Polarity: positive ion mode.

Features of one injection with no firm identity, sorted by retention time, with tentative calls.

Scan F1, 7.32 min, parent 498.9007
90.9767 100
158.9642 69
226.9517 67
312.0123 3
Probably not a sample metabolite as such: salt cluster ion, C7H3O10F6Na6+. Confidence 0.96.

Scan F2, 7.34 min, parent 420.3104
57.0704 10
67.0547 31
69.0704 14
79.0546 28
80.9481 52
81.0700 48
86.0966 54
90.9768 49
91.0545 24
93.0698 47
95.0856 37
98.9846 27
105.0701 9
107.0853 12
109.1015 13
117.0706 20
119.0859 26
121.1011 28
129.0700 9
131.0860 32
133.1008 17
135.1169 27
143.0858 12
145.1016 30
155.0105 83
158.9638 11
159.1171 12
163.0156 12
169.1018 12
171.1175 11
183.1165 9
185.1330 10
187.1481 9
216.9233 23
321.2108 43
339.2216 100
Ion formula C25H42NO4+; adduct and structure open. Confidence 0.99.
Peaks: 187.1481 C14H19+; 185.1330 C14H17+; 183.1165 C14H15+; 171.1175 C13H15+; 169.1018 C13H13+; 159.1171 C12H15+; 145.1016 C11H13+; 143.0858 C11H11+; 135.1169 C10H15+; 133.1008 C10H13+; 131.0860 C10H11+; 129.0700 C10H9+; 121.1011 C9H13+; 119.0859 C9H11+; 117.0706 C9H9+; 109.1015 C8H13+; 107.0853 C8H11+; 105.0701 C8H9+; 95.0856 C7H11+; 93.0698 C7H9+; 91.0545 C7H7+; 86.0966 C5H12N+; 81.0700 C6H9+; 79.0546 C6H7+; 69.0704 C5H9+; 67.0547 C5H7+; 57.0704 C4H9+

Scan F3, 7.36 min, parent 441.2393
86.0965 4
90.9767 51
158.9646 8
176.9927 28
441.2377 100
Ion formula probably C21H39NaO6P+. A better scan would help confirm this.

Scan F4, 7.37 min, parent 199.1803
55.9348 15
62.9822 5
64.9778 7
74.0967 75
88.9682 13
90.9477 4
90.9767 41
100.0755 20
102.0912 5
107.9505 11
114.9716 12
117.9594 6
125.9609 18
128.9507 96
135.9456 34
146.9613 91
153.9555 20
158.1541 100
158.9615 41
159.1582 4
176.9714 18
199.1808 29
Ion formula probably C11H23N2O+. Some main peaks are unassigned, so the spectrum may be mixed.

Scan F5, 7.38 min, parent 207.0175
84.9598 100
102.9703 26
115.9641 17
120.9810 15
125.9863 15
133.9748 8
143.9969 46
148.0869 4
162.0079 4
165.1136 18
Likely inorganic or metal-containing ion. Confidence 0.80.

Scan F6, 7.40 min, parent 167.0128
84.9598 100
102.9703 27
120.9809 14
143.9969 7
Likely inorganic or metal-containing ion. Confidence 0.80.

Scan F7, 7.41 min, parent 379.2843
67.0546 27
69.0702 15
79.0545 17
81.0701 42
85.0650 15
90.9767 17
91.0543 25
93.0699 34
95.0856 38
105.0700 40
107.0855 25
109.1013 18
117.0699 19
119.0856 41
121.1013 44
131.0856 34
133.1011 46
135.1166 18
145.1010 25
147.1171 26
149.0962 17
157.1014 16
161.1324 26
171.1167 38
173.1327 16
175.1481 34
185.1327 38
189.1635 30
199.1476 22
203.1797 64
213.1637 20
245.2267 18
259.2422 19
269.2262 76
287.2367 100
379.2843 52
Ion C23H39O4+, likely [M+H]+ of C23H38O4; structure open. Likely class: Glycerolipids. Confidence 0.99.
Peaks: 379.2843 C23H39O4+ (precursor); 287.2367 C20H31O+ (loss of C3H8O3); 269.2262 C20H29+; 259.2422 C19H31+; 245.2267 C18H29+; 203.1797 C15H23+; 199.1476 C15H19+; 189.1635 C14H21+; 185.1327 C14H17+; 175.1481 C13H19+; 173.1327 C13H17+; 171.1167 C13H15+; 161.1324 C12H17+; 157.1014 C12H13+; 149.0962 C10H13O+; 147.1171 C11H15+; 145.1010 C11H13+; 135.1166 C10H15+; 133.1011 C10H13+; 131.0856 C10H11+; 121.1013 C9H13+; 119.0856 C9H11+; 117.0699 C9H9+; 109.1013 C8H13+; 107.0855 C8H11+; 105.0700 C8H9+; 95.0856 C7H11+; 93.0699 C7H9+; 91.0543 C7H7+; 85.0650 C5H9O+; 81.0701 C6H9+; 79.0545 C6H7+; 69.0702 C5H9+; 67.0546 C5H7+

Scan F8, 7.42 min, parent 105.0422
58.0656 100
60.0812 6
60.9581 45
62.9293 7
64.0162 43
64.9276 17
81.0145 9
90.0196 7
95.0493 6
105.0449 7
No confident formula. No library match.

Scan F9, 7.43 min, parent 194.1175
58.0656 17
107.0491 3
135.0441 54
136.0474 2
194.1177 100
Tentatively (4-carboxyphenyl)methyl-trimethylazanium, C[N+](C)(C)Cc1ccc(C(=O)O)cc1 (C11H16NO2, [M]+). Confidence 0.58.
Peaks: 194.1177 C11H16NO2+ (precursor); 135.0441 C8H7O2+ (loss of C3H9N); 107.0491 C7H7O+ (loss of C4H9NO); 58.0656 C3H8N+
Candidates for C11H16NO2 [M]+, with the chance of each: (4-carboxyphenyl)methyl-trimethylazanium, C[N+](C)(C)Cc1ccc(C(=O)O)cc1: 0.58; (3-carboxyphenyl)methyl-trimethylazanium, C[N+](C)(C)Cc1cccc(C(=O)O)c1: 0.06; none of these: 0.36

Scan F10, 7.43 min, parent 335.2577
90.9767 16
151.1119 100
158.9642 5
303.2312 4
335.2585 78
Ion C21H35O3+, likely [M+H]+ of C21H34O3; structure open. Confidence 0.81.
Peaks: 335.2585 C21H35O3+ (precursor); 303.2312 C20H31O2+ (loss of CH4O); 151.1119 C10H15O+
Candidates for C21H34O3 [M+H]+, with the chance of each: CCCc1oc(C=CCCCCCCCCC(=O)OC)c(C)c1C (in silico): 0.16; COC(=O)CC(C)CCC1(C)C2=C(CCC1C)C(C)(C)C(=O)CC2: 0.03; none of these: 0.81

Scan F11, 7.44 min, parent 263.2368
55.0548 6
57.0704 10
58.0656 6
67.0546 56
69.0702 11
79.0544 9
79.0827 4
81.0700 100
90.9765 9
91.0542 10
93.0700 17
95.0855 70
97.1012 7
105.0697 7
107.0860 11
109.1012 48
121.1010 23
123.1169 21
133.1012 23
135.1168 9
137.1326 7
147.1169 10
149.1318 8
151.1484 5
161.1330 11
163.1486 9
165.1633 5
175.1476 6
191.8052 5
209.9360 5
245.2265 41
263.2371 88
Ion formula C18H31O+; adduct and structure open. Likely class: Fatty Acyls. Confidence 1.00.
Peaks: 263.2371 C18H31O+ (precursor); 245.2265 C18H29+ (loss of H2O); 175.1476 C13H19+ (loss of C5H12O); 165.1633 C12H21+ (loss of C6H10O); 163.1486 C12H19+; 161.1330 C12H17+; 151.1484 C11H19+; 149.1318 C11H17+; 147.1169 C11H15+; 137.1326 C10H17+; 135.1168 C10H15+; 133.1012 C10H13+; 123.1169 C9H15+; 121.1010 C9H13+; 109.1012 C8H13+; 107.0860 C8H11+; 105.0697 C8H9+; 97.1012 C7H13+; 95.0855 C7H11+; 93.0700 C7H9+; 91.0542 C7H7+; 81.0700 C6H9+; 79.0544 C6H7+; 69.0702 C5H9+; 67.0546 C5H7+; 57.0704 C4H9+; 55.0548 C4H7+

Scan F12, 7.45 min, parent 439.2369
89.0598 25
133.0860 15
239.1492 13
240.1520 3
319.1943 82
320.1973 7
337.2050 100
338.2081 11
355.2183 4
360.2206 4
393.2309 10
Small ions: 133.0860 C6H13O3+, 89.0598 C4H9O2+. Commonly read as 89.0598 (polyethylene glycol unit), though other structures fit. No confident formula. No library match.

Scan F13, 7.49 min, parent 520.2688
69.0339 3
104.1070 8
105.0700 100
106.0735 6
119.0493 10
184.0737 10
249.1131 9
Formula candidates: C31H38NO6+ (score 0.80, explains 85%). Under C31H38NO6+: fragments: 249.1131 C14H17O4+, 119.0493 C8H7O+, 105.0700 C8H9+, 104.1070 C5H14NO+. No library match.

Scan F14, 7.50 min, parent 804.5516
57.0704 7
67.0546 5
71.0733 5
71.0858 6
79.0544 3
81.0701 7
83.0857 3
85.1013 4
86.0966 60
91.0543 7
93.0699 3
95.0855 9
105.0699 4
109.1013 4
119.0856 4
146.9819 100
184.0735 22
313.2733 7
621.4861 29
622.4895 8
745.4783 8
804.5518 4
Ion C44H80NNaO8P+, likely [M+Na]+ of C44H80NO8P; structure open. Confidence 0.74.
Peaks: 804.5518 C44H80NNaO8P+ (precursor); 745.4783 C41H71NaO8P+ (loss of C3H9N); 313.2733 C19H37O3+; 146.9819 C2H5NaO4P+; 119.0856 C9H11+; 95.0855 C7H11+; 91.0543 C7H7+; 86.0966 C5H12N+; 85.1013 C6H13+; 81.0701 C6H9+; 71.0858 C5H11+; 67.0546 C5H7+; 57.0704 C4H9+

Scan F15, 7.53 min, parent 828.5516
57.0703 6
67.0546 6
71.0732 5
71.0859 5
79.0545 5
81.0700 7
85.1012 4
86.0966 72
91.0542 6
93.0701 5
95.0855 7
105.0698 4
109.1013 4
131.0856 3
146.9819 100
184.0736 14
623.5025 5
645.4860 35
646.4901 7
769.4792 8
Ion C46H80NNaO8P+, likely [M+Na]+ of C46H80NO8P; structure open. Likely class: Glycerophospholipids. Confidence 0.84.
Peaks: 769.4792 C43H71NaO8P+ (loss of C3H9N); 146.9819 C2H5NaO4P+; 109.1013 C8H13+; 95.0855 C7H11+; 93.0701 C7H9+; 91.0542 C7H7+; 86.0966 C5H12N+; 81.0700 C6H9+; 79.0545 C6H7+; 71.0859 C5H11+; 67.0546 C5H7+; 57.0703 C4H9+

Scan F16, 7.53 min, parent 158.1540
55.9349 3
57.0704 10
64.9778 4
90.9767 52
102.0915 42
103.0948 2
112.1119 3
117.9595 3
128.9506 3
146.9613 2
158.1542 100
Ion C9H20NO+, likely [M+H]+ of C9H19NO; structure open.
